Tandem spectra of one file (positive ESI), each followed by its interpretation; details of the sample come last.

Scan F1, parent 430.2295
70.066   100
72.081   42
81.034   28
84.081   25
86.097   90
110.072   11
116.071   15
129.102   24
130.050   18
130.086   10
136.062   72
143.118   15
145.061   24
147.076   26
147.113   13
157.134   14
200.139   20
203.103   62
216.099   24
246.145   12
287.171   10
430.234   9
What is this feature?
By mass alone: 157.134 C8H17N2O+, 147.113 C6H15N2O2+, 147.076 C5H11N2O3+, 145.061 C5H9N2O3+, 143.118 C7H15N2O+, 136.062 C5H6N5+, 130.086 C6H12NO2+, 130.050 C5H8NO3+, 129.102 C6H13N2O+, 116.071 C5H10NO2+, 110.072 C5H8N3+, 86.097 C5H12N+, 84.081 C5H10N+, 81.034 C5H5O+, 72.081 C4H10N+, 70.066 C4H8N+. Candidate ion formulas, none certain: C18H32N5O7+, score 0.21. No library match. It comes off at 7.4 min.

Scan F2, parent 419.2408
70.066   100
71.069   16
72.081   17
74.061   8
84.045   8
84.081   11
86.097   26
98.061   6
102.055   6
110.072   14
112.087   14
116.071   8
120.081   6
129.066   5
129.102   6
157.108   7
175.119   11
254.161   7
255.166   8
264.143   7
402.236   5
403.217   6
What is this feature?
By mass alone: 157.108 C6H13N4O+, 129.102 C6H13N2O+, 120.081 C8H10N+, 116.071 C5H10NO2+, 112.087 C5H10N3+, 110.072 C5H8N3+, 102.055 C4H8NO2+, 98.061 C5H8NO+, 86.097 C5H12N+, 84.081 C5H10N+, 84.045 C4H6NO+, 74.061 C3H8NO+, 72.081 C4H10N+, 70.066 C4H8N+. Formula: undetermined. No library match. It comes off at 7.4 min.

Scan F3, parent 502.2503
70.066   100 C4H8N+
72.081   18 C4H10N+
84.045   8 C4H6NO+
84.081   20 C5H10N+
86.097   57 C5H12N+
116.071   10 C5H10NO2+
127.087   6 C6H11N2O+
129.102   17 C6H13N2O+
130.087   9 C6H12NO2+
141.102   9 C7H13N2O+
147.113   9 C6H15N2O2+
169.097   9 C8H13N2O2+
175.119   11 C6H15N4O2+
187.108   14 C8H15N2O3+
187.144   15 C9H19N2O2+
197.129   7 C10H17N2O2+
213.087   7 C9H13N2O4+
215.139   21 C10H19N2O3+
288.155   12 C12H22N3O5+
322.090   20 C10H16N3O9+ (loss of C11H20N2)
330.166   7 C14H24N3O6+ (loss of C7H12N2O3)
340.100   10
What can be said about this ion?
Likely formula C21H35N5O9 ([M+H]+, ion C21H36N5O9+). This scan alone may not settle the call. It comes off at 7.4 min.

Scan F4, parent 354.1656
70.066   100 C4H8N+
72.081   47 C4H10N+
74.061   11 C3H8NO+
84.045   12 C4H6NO+
84.081   25 C5H10N+
86.097   28 C5H12N+
98.061   13 C5H8NO+
110.072   32 C5H8N3+
116.071   77 C5H10NO2+
117.074   14
120.081   21 C8H10N+
121.084   16
143.082   16 C6H11N2O2+
143.118   22 C7H15N2O+
161.092   16 C6H13N2O3+ (loss of C10H11NO3)
162.096   9
166.086   12 C9H12NO2+ (loss of C7H12N2O4)
167.091   11
171.113   14 C8H15N2O2+ (loss of C8H9NO4)
189.087   15 C7H13N2O4+ (loss of C9H11NO2)
190.090   13
252.171   15 C13H22N3O2+ (loss of C3H2O4)
Annotation?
Tentatively Thr-Ser-Phe, CC(O)C(N)C(=O)NC(CO)C(=O)NC(Cc1ccccc1)C(=O)O or a related isomer (C16H23N3O6, [M+H]+). It comes off at 7.5 min.
Candidates for C16H23N3O6 [M+H]+, with the chance of each: Ser-Thr-Phe, CC(O)C(NC(=O)C(N)CO)C(=O)NC(Cc1ccccc1)C(=O)O (0.10); Thr-Ser-Phe, CC(O)C(N)C(=O)NC(CO)C(=O)NC(Cc1ccccc1)C(=O)O (0.03); not listed (0.87)

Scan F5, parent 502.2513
70.066   100 C4H8N+
72.081   82 C4H10N+
83.061   15 C4H7N2+
84.045   45 C4H6NO+
84.081   34 C5H10N+
86.097   99 C5H12N+
101.071   15 C4H9N2O+
102.055   17 C4H8NO2+
110.072   23 C5H8N3+
116.071   11 C5H10NO2+
129.102   25 C6H13N2O+
159.092   11 C10H11N2+
173.129   13 C8H17N2O2+
187.071   11 C7H11N2O4+
187.144   23 C9H19N2O2+
201.124   13 C9H17N2O3+
203.103   12 C8H15N2O4+
212.103   15 C9H14N3O3+
215.103   15 C9H15N2O4+
215.139   20 C10H19N2O3+
286.139   14
486.213   13
What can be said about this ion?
Ion formula probably C21H36N5O9+. This scan alone may not settle the call. It comes off at 7.5 min.

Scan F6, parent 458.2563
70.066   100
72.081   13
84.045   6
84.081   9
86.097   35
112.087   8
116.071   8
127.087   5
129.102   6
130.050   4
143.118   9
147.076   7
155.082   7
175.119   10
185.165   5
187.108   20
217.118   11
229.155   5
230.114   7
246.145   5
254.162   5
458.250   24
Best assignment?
By mass alone: 155.082 C7H11N2O2+, 147.076 C5H11N2O3+, 143.118 C7H15N2O+, 129.102 C6H13N2O+, 116.071 C5H10NO2+, 112.087 C5H10N3+, 86.097 C5H12N+, 84.081 C5H10N+, 84.045 C4H6NO+, 72.081 C4H10N+. Formula: undetermined. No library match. It comes off at 7.5 min.

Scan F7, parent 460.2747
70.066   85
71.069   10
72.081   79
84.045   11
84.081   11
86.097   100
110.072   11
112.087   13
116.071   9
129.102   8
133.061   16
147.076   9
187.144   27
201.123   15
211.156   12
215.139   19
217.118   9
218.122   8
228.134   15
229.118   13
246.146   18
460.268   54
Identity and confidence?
By mass alone: 147.076 C5H11N2O3+, 129.102 C6H13N2O+, 116.071 C5H10NO2+, 112.087 C5H10N3+, 110.072 C5H8N3+, 86.097 C5H12N+, 84.081 C5H10N+, 84.045 C4H6NO+, 72.081 C4H10N+, 70.066 C4H8N+. Formula: undetermined. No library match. It comes off at 7.6 min.

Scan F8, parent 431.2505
70.066   100 C4H8N+
71.069   12
72.081   75 C4H10N+
84.045   23 C4H6NO+
84.081   17 C5H10N+
86.097   61 C5H12N+
87.100   14
99.092   15 C5H11N2+
110.072   26 C5H8N3+
127.087   68 C6H11N2O+
130.050   35 C5H8NO3+
130.065   21 C9H8N+
132.081   18 C9H10N+
136.076   15 C8H10NO+
147.076   49 C5H11N2O3+
159.092   41 C10H11N2+
170.060   19 C11H8NO+
187.087   25 C11H11N2O+
229.155   14 C11H21N2O3+
230.158   18
258.160   24
286.155   25 C16H20N3O2+ (loss of C3H15NO5)
Identity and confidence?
Ion formula probably C19H35N4O7+. This scan alone may not settle the call. It comes off at 7.6 min.

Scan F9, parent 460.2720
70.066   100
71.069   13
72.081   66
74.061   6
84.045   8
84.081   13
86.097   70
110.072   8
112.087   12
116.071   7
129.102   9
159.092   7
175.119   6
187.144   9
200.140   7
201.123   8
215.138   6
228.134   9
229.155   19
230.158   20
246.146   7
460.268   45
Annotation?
By mass alone: 159.092 C10H11N2+, 129.102 C6H13N2O+, 116.071 C5H10NO2+, 112.087 C5H10N3+, 110.072 C5H8N3+, 86.097 C5H12N+, 84.081 C5H10N+, 84.045 C4H6NO+, 74.061 C3H8NO+, 72.081 C4H10N+. Formula: undetermined. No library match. It comes off at 7.6 min.

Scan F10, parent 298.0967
70.066   77 C4H8N+
72.081   25 C4H10N+
84.045   10 C4H6NO+
84.081   44 C5H10N+
86.097   61 C5H12N+
98.061   5 C5H8NO+
110.072   21 C5H8N3+ (loss of C6H8N2O3S)
116.071   17 C5H10NO2+ (loss of C6H6N4OS)
120.081   10 C8H10N+ (loss of C3H6N4O3S)
129.102   7 C6H13N2O+ (loss of C5H3N3O2S)
136.062   100 C5H6N5+ (loss of C6H10O3S)
137.066   62
152.070   5 C8H10NO2+ (loss of C3H6N4OS)
156.077   7 C6H10N3O2+ (loss of C5H6N2OS)
170.060   12 C3H12N3O3S+ (loss of C8H4N2)
175.119   12
207.150   5
253.116   5
253.151   6
263.139   7
281.150   6
281.187   10
Which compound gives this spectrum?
Tentatively 5'-methylthioadenosine, CSCC1OC(n2cnc3c(N)ncnc32)C(O)C1O (C11H15N5O3S, [M+H]+). This scan alone may not settle the call. It comes off at 7.7 min.
Candidates for C11H15N5O3S [M+H]+, with the chance of each: 5'-methylthioadenosine, CSCC1OC(n2cnc3c(N)ncnc32)C(O)C1O (0.52); not listed (0.48)

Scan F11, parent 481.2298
70.066   51 C4H8N+
72.081   21 C4H10N+
84.045   14 C4H6NO+
84.081   9 C5H10N+
86.097   100 C5H12N+
102.055   16 C4H8NO2+
110.072   25 C5H8N3+
116.071   7 C5H10NO2+
120.081   40 C8H10N+
136.076   71 C8H10NO+
138.055   10 C7H8NO2+
166.086   9 C9H12NO2+
173.092   10 C7H13N2O3+
182.081   14 C9H12NO3+
201.124   8 C9H17N2O3+
207.113   14 C11H15N2O2+
229.118   14 C10H17N2O4+
235.106   14
247.129   11 C10H19N2O5+
253.118   13 C12H17N2O4+
281.113   8
338.206   10
Annotation?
Ion formula probably C22H33N4O8+. This scan alone may not settle the call. It comes off at 7.7 min.

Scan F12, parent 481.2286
70.066   32 C4H8N+
72.081   67 C4H10N+
74.061   11 C3H8NO+
84.045   10 C4H6NO+
86.097   87 C5H12N+
102.055   10 C4H8NO2+
110.072   28 C5H8N3+
120.081   100 C8H10N+
136.076   59 C8H10NO+
173.129   9 C8H17N2O2+
189.123   6 C8H17N2O3+
201.123   12 C9H17N2O3+
209.140   8 C10H17N4O+
217.097   8 C12H13N2O2+
219.134   12 C9H19N2O4+
235.107   9 C12H15N2O3+
237.135   9 C11H17N4O2+
247.110   6
263.103   14 C13H15N2O4+
265.118   12 C13H17N2O4+
281.113   9 C13H17N2O5+
293.113   14 C14H17N2O5+ (loss of C8H16N2O3)
Best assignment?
Likely formula C22H32N4O8 ([M+H]+, ion C22H33N4O8+). This scan alone may not settle the call. It comes off at 7.8 min.
Candidates for C22H32N4O8 [M+H]+, with the chance of each: CC(C)CC(N)C(=O)NCC(=O)NC(CCC(=O)O)C(=O)NC(Cc1ccc(O)cc1)C(=O)O (in silico) (0.10); CCC(C)C(N)C(=O)NCC(=O)NC(CCC(=O)O)C(=O)NC(Cc1ccc(O)cc1)C(=O)O (in silico) (0.03); not listed (0.87)

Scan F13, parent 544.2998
70.066   100 C4H8N+
72.081   31 C4H10N+
74.061   6 C3H8NO+
84.045   6 C4H6NO+
84.081   5 C5H10N+
86.097   25 C5H12N+
104.053   9
110.072   9 C5H8N3+
116.071   5 C5H10NO2+
156.077   6 C6H10N3O2+
169.134   5 C9H17N2O+
181.097   6 C9H13N2O2+
183.149   6 C10H19N2O+
185.092   8 C8H13N2O3+
199.108   5 C9H15N2O3+
213.087   10 C9H13N2O4+
215.139   29 C10H19N2O3+
217.118   6 C9H17N2O4+
231.098   15 C9H15N2O5+
312.156   15 C14H22N3O5+
330.148   8
444.253   7
What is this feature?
Likely formula C24H41N5O9 ([M+H]+, ion C24H42N5O9+). It comes off at 7.8 min.

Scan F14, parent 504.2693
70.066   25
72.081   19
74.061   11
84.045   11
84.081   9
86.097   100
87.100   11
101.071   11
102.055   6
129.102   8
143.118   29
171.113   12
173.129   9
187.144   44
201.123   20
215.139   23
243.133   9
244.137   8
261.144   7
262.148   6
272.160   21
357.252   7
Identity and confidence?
By mass alone: 173.129 C8H17N2O2+, 171.113 C8H15N2O2+, 143.118 C7H15N2O+, 129.102 C6H13N2O+, 102.055 C4H8NO2+, 101.071 C4H9N2O+, 86.097 C5H12N+, 84.081 C5H10N+, 84.045 C4H6NO+, 74.061 C3H8NO+, 72.081 C4H10N+, 70.066 C4H8N+. Formula: undetermined. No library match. It comes off at 7.9 min.

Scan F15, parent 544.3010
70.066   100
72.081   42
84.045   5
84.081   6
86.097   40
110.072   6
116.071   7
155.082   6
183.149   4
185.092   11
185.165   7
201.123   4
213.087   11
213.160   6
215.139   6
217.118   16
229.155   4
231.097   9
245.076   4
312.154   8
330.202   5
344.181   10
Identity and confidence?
By mass alone: 155.082 C7H11N2O2+, 116.071 C5H10NO2+, 110.072 C5H8N3+, 86.097 C5H12N+, 84.081 C5H10N+, 84.045 C4H6NO+, 72.081 C4H10N+. Formula: undetermined. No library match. It comes off at 7.9 min.

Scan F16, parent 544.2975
70.066   100 C4H8N+
72.081   58 C4H10N+
84.081   7 C5H10N+
86.097   50 C5H12N+
116.071   6 C5H10NO2+
155.081   17 C7H11N2O2+
169.133   9 C9H17N2O+
171.113   7 C8H15N2O2+
171.149   9 C9H19N2O+
185.092   11 C8H13N2O3+
185.165   20 C10H21N2O+
199.108   7 C9H15N2O3+
199.144   9 C10H19N2O2+
213.087   13 C9H13N2O4+
213.160   23 C11H21N2O2+
215.139   5 C10H19N2O3+
217.118   15 C9H17N2O4+
312.155   9 C14H22N3O5+
312.228   11
330.202   5 C15H28N3O5+
374.211   9
544.293   8 C24H42N5O9+ (precursor)
Identity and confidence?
Likely formula C24H41N5O9 ([M+H]+, ion C24H42N5O9+). It comes off at 7.9 min.

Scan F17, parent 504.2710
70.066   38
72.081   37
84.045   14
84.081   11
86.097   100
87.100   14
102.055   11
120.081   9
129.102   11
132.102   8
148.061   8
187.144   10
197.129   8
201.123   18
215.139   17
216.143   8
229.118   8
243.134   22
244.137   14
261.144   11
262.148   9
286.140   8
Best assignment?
By mass alone: 132.102 C6H14NO2+, 129.102 C6H13N2O+, 120.081 C8H10N+, 102.055 C4H8NO2+, 86.097 C5H12N+, 84.081 C5H10N+, 84.045 C4H6NO+, 72.081 C4H10N+, 70.066 C4H8N+. Formula: undetermined. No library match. It comes off at 7.9 min.

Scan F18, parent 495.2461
70.066   32 C4H8N+
72.081   36 C4H10N+
74.061   4 C3H8NO+
84.045   8 C4H6NO+
84.081   14 C5H10N+
86.097   43 C5H12N+
91.055   5 C7H7+
102.055   15 C4H8NO2+
110.072   15 C5H8N3+
119.049   7 C8H7O+
120.081   39 C8H10N+
132.102   4 C6H14NO2+
136.076   100 C8H10NO+
155.081   6 C7H11N2O2+
173.092   14 C7H13N2O3+
173.128   11 C8H17N2O2+
201.087   14 C8H13N2O4+
201.123   8 C9H17N2O3+
247.110   8
279.097   5 C13H15N2O5+
281.113   4
295.165   28 C15H23N2O4+
Best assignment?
Ion formula probably C23H35N4O8+. This scan alone may not settle the call. It comes off at 7.9 min.

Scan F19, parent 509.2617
70.066   26 C4H8N+
72.081   93 C4H10N+
74.061   4 C3H8NO+
84.045   4
84.081   5 C5H10N+
86.097   100 C5H12N+
110.072   3
116.071   4
120.081   19 C8H10N+
136.076   15 C8H10NO+
165.054   5 C9H9O3+
166.086   4 C9H12NO2+
169.097   3
182.081   12 C9H12NO3+
183.113   7 C9H15N2O2+
187.108   13 C8H15N2O3+
201.123   13 C9H17N2O3+
215.103   8 C9H15N2O4+
229.118   22 C10H17N2O4+
281.149   17 C14H21N2O4+
295.165   4
328.187   7 C15H26N3O5+ (loss of C9H11NO3)
Annotation?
Ion formula probably C24H37N4O8+. It comes off at 8.0 min.

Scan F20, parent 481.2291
70.066   61 C4H8N+
72.081   13 C4H10N+
84.045   6 C4H6NO+
84.081   9 C5H10N+
86.097   100 C5H12N+
87.100   23
110.072   14 C5H8N3+
116.071   7 C5H10NO2+
120.081   47 C8H10N+
121.084   20
127.087   10 C6H11N2O+
136.076   8 C8H10NO+
155.081   18 C7H11N2O2+
156.077   5 C6H10N3O2+
159.092   8 C10H11N2+
201.123   8 C9H17N2O3+
219.134   9 C9H19N2O4+
220.137   6
236.111   6
263.103   8 C13H15N2O4+
264.106   10
367.235   5 C18H31N4O4+ (loss of C4H2O4)
Best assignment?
Likely formula C22H32N4O8 ([M+H]+, ion C22H33N4O8+). Likely class: Polypeptides. This scan alone may not settle the call. It comes off at 8.0 min.

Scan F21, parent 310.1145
70.066   45 C4H8N+
72.081   18 C4H10N+
84.045   7 C4H6NO+
84.081   17 C5H10N+
86.097   31 C5H12N+
95.061   6 C5H7N2+
98.061   5 C5H8NO+
110.072   23 C5H8N3+
116.071   13 C5H10NO2+ (loss of C7H6N4O3)
120.081   13 C8H10N+ (loss of C4H6N4O5)
134.096   8 C9H12N+ (loss of C3H4N4O5)
136.039   4 C7H6NO2+ (loss of C5H10N4O3)
164.093   100 C7H10N5+ (loss of C5H6O5)
165.097   31
166.101   18
169.134   5
185.165   6
189.015   4
190.018   9
209.128   5
213.160   6
266.187   11
Annotation?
Tentatively CN(C)c1ncnc2c1ncn2C1OC(C(=O)O)C(O)C1O (C12H15N5O5, [M+H]+). This scan alone may not settle the call. It comes off at 8.0 min.
Candidates for C12H15N5O5 [M+H]+, with the chance of each: CN(C)c1ncnc2c1ncn2C1OC(C(=O)O)C(O)C1O (0.62); not listed (0.38)

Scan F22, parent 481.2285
70.066   100 C4H8N+
72.081   23 C4H10N+
84.045   7 C4H6NO+
84.081   9 C5H10N+
86.097   52 C5H12N+
87.100   9
110.072   25 C5H8N3+
116.071   10 C5H10NO2+
120.081   28 C8H10N+
121.084   11
127.087   22 C6H11N2O+
129.066   19 C5H9N2O2+
136.076   22 C8H10NO+
137.079   7
155.082   30 C7H11N2O2+
156.077   12 C6H10N3O2+
161.092   9 C6H13N2O3+
183.149   10 C10H19N2O+
218.114   10 C8H16N3O4+
229.155   42 C11H21N2O3+
254.153   8
339.239   7
What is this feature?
Likely formula C22H32N4O8 ([M+H]+, ion C22H33N4O8+). This scan alone may not settle the call. It comes off at 8.0 min.

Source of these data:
Sample origin: Streptomyces clavuligerus
MS platform: Q Exactive
Study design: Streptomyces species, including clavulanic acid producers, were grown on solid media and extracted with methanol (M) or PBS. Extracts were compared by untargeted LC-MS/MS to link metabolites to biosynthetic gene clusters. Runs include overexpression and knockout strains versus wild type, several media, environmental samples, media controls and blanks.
Sample metadata: genotype: nocE overexpression; extract: methanol
Dataset: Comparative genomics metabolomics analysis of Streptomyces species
Tags: Clavulanic acid, Streptomyces, Microbial metabolomics
